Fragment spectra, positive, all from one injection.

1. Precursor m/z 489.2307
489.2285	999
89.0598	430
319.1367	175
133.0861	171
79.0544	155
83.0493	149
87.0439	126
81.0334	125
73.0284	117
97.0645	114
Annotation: Ion C21H38NaO11+, likely [M+Na]+ of C21H38O11; structure open. A better scan would help confirm this. RT = 239 s

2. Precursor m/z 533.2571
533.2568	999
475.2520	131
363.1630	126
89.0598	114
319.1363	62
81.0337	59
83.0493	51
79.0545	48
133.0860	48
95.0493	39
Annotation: Ranked ion formulas (unconfirmed): C23H42NaO12+ 0.39; C29H41O7S+ 0.32. Low-mass fragments fit 95.0493 C6H7O+, 89.0598 C4H9O2+, 83.0493 C5H7O+, 81.0337 C5H5O+, 79.0545 C6H7+. RT = 241 s

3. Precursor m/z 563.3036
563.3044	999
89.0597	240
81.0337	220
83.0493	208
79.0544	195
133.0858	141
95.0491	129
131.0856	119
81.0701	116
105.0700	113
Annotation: Ion C25H48NaO12+, likely [M+Na]+ of C25H48O12; structure open. Another ion of the same compound would help confirm this. RT = 242 s

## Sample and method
Sample origin: Homo sapiens
Instrument: Q Exactive
Preparation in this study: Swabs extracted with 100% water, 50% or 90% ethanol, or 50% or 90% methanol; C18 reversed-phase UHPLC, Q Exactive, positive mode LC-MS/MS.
Method: C18 RP-UHPLC Q Exactive positive
Material: feces
Swab type: S1
Extract: 50% ethanol
Project: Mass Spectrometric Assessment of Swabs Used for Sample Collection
